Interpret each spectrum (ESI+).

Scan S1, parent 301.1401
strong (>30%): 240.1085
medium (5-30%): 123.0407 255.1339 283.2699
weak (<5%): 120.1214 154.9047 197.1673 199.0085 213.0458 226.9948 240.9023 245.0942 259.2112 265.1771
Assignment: The ion is C16H22NaO4+. This ion alone may not settle the call. Some main peaks are unassigned, so the spectrum may be mixed. Eluted at 17.7 min.

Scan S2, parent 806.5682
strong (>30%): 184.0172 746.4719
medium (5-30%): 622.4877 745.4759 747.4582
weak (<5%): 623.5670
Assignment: Ion formula probably C46H81NO8P+. Eluted at 17.8 min.

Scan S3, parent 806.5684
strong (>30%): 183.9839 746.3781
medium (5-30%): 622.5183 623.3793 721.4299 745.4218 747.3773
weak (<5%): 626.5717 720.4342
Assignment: The ion is C46H81NO8P+. A better scan would help confirm this. Some main peaks are unassigned, so the spectrum may be mixed. Eluted at 18.0 min.

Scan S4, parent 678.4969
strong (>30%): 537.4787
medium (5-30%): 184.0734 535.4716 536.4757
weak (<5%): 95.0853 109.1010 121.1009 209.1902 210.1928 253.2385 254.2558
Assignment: Ion formula probably C36H71NO8P+. The selected precursor is its M+2 isotope peak. Eluted at 18.0 min.

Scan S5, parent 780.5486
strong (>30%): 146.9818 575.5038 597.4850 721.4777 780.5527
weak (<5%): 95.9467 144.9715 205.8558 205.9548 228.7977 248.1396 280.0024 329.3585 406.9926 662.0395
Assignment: Ion C42H80NNaO8P+, likely [M+Na]+ of C42H80NO8P; structure open. Likely class: Glycerophospholipids. Eluted at 18.9 min.
Fragment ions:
- 780.5527 C42H80NNaO8P+ (precursor)
- 721.4777 C39H71NaO8P+ loss of C3H9N
- 575.5038 C37H67O4+
- 146.9818 C2H5NaO4P+

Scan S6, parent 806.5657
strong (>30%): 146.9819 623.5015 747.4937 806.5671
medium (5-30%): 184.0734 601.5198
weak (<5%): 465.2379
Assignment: Likely the lipid PC 36:3 (C44H82NO8P, [M+Na]+). Eluted at 19.1 min.
Fragment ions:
- 806.5671 C44H82NNaO8P+ (precursor)
- 747.4937 C41H73NaO8P+ loss of C3H9N
- 601.5198 C39H69O4+
- 146.9819 C2H5NaO4P+

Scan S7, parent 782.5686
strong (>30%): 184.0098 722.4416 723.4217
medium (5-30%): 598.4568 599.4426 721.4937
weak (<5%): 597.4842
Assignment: Ion formula probably C44H81NO8P+. Some main peaks are unassigned, so the spectrum may be mixed. Eluted at 19.3 min.

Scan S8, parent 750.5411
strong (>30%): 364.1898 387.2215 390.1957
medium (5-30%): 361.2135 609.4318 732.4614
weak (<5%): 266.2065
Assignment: Ion formula probably C43H77NO7P+. A better scan would help confirm this. Eluted at 20.2 min.
Fragment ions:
- 390.1957 C22H31O4P+•
- 364.1898 C23H26NO3+
- 361.2135 C18H34O5P+

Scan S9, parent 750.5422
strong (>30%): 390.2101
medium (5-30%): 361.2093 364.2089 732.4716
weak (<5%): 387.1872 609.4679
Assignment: Tentatively the lipid PE 38:4 (C43H78NO8P, [M+H-H2O]+). Eluted at 20.4 min.

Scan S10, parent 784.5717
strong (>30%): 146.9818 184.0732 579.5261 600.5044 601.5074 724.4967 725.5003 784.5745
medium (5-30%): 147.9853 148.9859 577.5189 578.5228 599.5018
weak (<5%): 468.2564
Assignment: Ion formula probably C42H82NNaO8P+. Likely class: Glycerophospholipids. The selected precursor is its M+2 isotope peak. Eluted at 20.4 min.

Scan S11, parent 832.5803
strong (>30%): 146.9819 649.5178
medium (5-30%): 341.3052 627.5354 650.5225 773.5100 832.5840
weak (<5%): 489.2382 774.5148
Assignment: Tentatively the lipid PC 38:4 (C46H84NO8P, [M+Na]+). Eluted at 20.6 min.
Fragment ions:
- 832.5840 C46H84NNaO8P+ (precursor)
- 773.5100 C43H75NaO8P+ loss of C3H9N
- 627.5354 C41H71O4+
- 489.2382 C25H39NaO6P+
- 341.3052 C21H41O3+
- 146.9819 C2H5NaO4P+

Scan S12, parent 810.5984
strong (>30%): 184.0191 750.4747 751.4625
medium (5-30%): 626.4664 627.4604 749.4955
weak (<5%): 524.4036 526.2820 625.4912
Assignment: Ion formula probably C46H85NO8P+. A better scan would help confirm this. Some main peaks are unassigned, so the spectrum may be mixed. Eluted at 20.8 min.

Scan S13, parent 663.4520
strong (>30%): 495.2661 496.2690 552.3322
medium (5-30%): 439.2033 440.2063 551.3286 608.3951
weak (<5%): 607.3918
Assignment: Likely Tris(2,4-di-tert-butylphenyl)phosphate, CC(C)(C)c1ccc(OP(=O)(Oc2ccc(C(C)(C)C)cc2C(C)(C)C)Oc2ccc(C(C)(C)C)cc2C(C)(C)C)c(C(C)(C)C)c1 (C42H63O4P, [M+H]+). Eluted at 21.0 min.

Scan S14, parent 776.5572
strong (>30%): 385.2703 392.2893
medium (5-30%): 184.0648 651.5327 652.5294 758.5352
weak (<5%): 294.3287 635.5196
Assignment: The ion is C45H79NO7P+. Eluted at 21.4 min.

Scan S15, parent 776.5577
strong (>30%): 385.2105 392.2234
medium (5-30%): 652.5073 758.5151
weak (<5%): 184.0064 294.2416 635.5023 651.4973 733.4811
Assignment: The ion is C45H79NO7P+. A better scan would help confirm this. Eluted at 21.5 min.
Fragment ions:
- 652.5073 C38H71NO5P+
- 392.2234 C25H30NO3+

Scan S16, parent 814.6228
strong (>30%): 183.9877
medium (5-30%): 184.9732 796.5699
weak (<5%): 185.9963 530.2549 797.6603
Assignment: Ion formula probably C46H87NO8P+. The selected precursor is its M+2 isotope peak. Eluted at 21.6 min.

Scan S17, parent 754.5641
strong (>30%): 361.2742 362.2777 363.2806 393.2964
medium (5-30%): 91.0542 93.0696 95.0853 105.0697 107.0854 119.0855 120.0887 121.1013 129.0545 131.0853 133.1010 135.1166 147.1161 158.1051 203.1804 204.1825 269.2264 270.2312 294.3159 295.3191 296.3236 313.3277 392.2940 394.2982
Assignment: Small ions: 135.1166 C10H15+, 133.1010 C10H13+, 131.0853 C10H11+, 129.0545 C6H9O3+, 121.1013 C9H13+, 119.0855 C9H11+, 107.0854 C8H11+, 105.0697 C8H9+, 95.0853 C7H11+, 93.0696 C7H9+, 91.0542 C7H7+. Eluted at 21.8 min.

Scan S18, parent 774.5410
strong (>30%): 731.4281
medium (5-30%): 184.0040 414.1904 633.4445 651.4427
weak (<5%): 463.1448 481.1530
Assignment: Ion formula probably C43H78NNaO7P+. A better scan would help confirm this. Some main peaks are unassigned, so the spectrum may be mixed. Eluted at 21.8 min.

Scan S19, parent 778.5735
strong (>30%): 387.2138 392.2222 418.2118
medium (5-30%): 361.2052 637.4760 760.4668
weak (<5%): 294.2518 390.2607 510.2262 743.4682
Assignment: Ion formula probably C45H81NO7P+. Eluted at 21.8 min.
Fragment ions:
- 418.2118 C20H35O7P+•
- 392.2222 C25H30NO3+

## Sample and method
MS platform: LTQ Velos ETD
Study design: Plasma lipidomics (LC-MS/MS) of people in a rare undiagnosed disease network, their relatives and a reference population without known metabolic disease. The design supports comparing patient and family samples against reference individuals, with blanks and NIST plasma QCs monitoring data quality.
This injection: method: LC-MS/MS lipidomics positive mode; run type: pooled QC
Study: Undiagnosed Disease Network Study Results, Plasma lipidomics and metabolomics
